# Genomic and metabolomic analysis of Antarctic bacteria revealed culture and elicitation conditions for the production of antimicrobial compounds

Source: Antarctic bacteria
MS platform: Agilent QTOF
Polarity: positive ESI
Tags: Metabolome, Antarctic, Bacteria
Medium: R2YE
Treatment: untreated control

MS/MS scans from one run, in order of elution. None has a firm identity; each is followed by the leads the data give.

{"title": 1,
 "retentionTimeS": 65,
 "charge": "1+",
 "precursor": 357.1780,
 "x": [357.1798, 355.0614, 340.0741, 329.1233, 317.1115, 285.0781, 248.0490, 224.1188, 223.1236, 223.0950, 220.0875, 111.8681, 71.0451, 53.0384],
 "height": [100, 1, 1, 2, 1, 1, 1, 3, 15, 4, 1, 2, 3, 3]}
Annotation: Formula candidates: C20H25N2O4+, score 0.30.

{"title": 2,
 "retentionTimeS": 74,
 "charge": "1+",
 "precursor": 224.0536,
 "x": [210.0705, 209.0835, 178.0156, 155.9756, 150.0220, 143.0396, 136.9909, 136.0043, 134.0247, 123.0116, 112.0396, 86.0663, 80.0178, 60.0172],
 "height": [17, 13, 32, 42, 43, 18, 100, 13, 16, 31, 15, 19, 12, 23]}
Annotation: The ion is C10H10NO5+. A better scan would help confirm this. Much of the strong signal is not assigned to this ion.

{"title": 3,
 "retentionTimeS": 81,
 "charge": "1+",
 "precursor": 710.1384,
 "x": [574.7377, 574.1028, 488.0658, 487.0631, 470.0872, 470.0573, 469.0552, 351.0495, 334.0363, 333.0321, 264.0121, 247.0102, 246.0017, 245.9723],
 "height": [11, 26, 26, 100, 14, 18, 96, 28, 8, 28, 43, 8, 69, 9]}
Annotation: Tentative composition C30H29N3NaO16+. Another ion of the same compound would help confirm this.
Peaks: 245.9723 = C3H4NO12+

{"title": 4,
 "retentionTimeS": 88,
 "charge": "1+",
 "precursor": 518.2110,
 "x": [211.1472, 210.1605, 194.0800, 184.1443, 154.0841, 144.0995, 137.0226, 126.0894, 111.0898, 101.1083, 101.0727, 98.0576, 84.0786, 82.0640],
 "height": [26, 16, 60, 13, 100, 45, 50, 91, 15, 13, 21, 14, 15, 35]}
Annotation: Likely formula C25H31N3O9 ([M+H]+, ion C25H32N3O9+). A better scan would help confirm this.
Peaks: 82.0640 = C5H8N+; 101.1083 = C5H13N2+; 111.0898 = C6H11N2+; 126.0894 = C7H12NO+; 137.0226 = C7H5O3+; 184.1443 = C9H18N3O+; 194.0800 = C10H12NO3+; 210.1605 = C11H20N3O+; 211.1472 = C16H19+
Candidates for C25H31N3O9 [M+H]+, with the chance of each: O=C(O)CCC(=O)N(CCCCNC(=O)c1cccc(O)c1O)CCCNC(=O)c1cccc(O)c1O: 0.13; not listed: 0.87

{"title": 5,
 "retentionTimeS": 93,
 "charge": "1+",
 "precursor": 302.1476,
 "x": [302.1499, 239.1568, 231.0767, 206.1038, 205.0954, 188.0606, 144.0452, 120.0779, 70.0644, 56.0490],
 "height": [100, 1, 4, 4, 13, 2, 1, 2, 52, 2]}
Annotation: Likely formula C16H19N3O3 ([M+H]+, ion C16H20N3O3+).
Peaks: 70.0644 = C4H8N+; 205.0954 = C11H13N2O2+ (loss of C5H7NO); 231.0767 = C12H11N2O3+ (loss of C4H9N); 302.1499 = C16H20N3O3+ (precursor)
Candidates for C16H19N3O3 [M+H]+, with the chance of each: prolyltryptophan, O=C(O)C(Cc1c[nH]c2ccccc12)NC(=O)C1CCCN1: 0.34; not listed: 0.66

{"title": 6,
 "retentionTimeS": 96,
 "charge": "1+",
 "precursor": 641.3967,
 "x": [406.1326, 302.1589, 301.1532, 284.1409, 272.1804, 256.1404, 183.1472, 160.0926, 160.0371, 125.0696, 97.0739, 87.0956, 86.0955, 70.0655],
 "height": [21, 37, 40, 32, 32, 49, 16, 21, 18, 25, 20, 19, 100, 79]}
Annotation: Small ions: 86.0955 C5H12N+, 70.0655 C4H8N+. Often a marker: 86.0955 (leucine or isoleucine immonium), 70.0655 (proline immonium); isomers are possible.

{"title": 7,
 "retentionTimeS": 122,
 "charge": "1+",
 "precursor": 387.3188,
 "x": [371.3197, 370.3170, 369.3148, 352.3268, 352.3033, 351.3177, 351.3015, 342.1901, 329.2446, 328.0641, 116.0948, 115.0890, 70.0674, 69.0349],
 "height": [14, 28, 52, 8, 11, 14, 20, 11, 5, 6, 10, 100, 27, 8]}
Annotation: Likely formula C21H42N2O4 ([M+H]+, ion C21H43N2O4+).

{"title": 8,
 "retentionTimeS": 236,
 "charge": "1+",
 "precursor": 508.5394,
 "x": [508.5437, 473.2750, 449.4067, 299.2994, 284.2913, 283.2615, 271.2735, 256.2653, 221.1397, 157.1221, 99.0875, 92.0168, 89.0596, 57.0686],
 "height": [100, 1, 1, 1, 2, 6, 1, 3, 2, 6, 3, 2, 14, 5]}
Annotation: Small ions: 89.0596 C4H9O2+, 57.0686 C4H9+. Often a marker: 89.0596 (polyethylene glycol unit); isomers are possible.
